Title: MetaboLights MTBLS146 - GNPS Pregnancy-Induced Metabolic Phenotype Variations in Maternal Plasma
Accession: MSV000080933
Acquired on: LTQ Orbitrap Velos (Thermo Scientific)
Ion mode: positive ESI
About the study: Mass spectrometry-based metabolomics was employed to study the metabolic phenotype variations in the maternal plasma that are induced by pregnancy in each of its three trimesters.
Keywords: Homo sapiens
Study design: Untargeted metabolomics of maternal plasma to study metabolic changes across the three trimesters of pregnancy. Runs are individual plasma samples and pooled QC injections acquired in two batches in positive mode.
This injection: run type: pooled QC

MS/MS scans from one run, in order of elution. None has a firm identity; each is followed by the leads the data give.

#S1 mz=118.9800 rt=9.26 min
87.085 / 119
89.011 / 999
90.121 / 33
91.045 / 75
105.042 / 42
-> Likely inorganic or metal-containing ion. A better scan would help confirm this. Confidence 0.78.

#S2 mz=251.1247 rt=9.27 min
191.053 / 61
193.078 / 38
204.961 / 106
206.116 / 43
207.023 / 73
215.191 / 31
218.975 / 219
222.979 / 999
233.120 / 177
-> Ion formula C12H20NaO4+; adduct and structure open. Another ion of the same compound would help confirm this. Much of the strong signal is not assigned to this ion.

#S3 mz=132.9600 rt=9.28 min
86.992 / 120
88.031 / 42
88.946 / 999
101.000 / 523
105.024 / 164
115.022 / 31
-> Likely inorganic or metal-containing ion. A better scan would help confirm this. Confidence 0.78.

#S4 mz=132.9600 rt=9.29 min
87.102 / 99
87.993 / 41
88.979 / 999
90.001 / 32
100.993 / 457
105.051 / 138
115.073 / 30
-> Likely inorganic or metal-containing ion. A better scan would help confirm this. Confidence 0.78.

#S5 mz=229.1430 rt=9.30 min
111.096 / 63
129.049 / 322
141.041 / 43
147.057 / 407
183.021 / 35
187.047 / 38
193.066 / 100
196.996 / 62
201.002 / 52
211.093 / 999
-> Ion formula C12H21O4+; adduct and structure open. A better scan would help confirm this. Much of the strong signal is not assigned to this ion.

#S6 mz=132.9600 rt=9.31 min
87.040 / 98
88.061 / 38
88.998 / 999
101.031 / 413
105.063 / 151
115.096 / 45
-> Likely inorganic or metal-containing ion. A better scan would help confirm this. Confidence 0.78.

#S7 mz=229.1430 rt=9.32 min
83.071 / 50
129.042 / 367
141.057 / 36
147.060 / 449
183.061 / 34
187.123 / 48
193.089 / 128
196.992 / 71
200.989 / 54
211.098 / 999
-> Ion formula C12H21O4+; adduct and structure open. A better scan would help confirm this. Much of the strong signal is not assigned to this ion.

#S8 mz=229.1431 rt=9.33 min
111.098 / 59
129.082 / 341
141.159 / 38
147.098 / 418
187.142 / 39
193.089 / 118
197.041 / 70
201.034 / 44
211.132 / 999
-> Ion formula probably C12H21O4+. A better scan would help confirm this. Confidence 0.72.
Peaks:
- m/z 211.132 C12H19O3+ loss of H2O

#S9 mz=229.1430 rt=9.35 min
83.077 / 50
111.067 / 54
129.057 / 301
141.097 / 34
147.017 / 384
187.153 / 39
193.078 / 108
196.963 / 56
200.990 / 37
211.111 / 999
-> Ion formula probably C12H21O4+. A better scan would help confirm this. Much of the strong signal is not assigned to this ion.

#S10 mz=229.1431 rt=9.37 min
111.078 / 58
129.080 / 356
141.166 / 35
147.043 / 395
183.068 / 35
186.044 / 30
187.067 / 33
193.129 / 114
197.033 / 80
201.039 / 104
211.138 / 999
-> Ion formula probably C12H21O4+. A better scan would help confirm this. Much of the strong signal is not assigned to this ion.

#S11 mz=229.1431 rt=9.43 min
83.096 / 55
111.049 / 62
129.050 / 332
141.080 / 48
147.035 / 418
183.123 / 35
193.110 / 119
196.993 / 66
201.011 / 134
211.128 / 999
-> Ion formula C12H21O4+; adduct and structure open. A better scan would help confirm this. Much of the strong signal is not assigned to this ion.

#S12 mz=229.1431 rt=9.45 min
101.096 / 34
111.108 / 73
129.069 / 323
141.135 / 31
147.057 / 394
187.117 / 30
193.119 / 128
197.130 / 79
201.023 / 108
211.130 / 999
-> Ion formula probably C12H21O4+. A better scan would help confirm this.

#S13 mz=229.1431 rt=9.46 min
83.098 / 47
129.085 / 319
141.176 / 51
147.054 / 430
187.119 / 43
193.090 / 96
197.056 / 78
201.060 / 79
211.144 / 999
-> Ion formula probably C12H21O4+. A better scan would help confirm this. Much of the strong signal is not assigned to this ion.

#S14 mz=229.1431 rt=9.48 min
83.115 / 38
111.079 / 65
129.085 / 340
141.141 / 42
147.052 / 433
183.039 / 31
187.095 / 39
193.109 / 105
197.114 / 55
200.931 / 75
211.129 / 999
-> Ion formula probably C12H21O4+. A better scan would help confirm this.

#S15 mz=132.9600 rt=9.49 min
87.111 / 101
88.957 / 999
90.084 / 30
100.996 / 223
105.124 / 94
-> Likely inorganic or metal-containing ion. A better scan would help confirm this. Confidence 0.78.

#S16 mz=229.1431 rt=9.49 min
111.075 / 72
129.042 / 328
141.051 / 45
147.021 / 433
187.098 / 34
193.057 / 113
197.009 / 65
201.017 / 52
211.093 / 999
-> Ion formula probably C12H21O4+. A better scan would help confirm this. Much of the strong signal is not assigned to this ion.
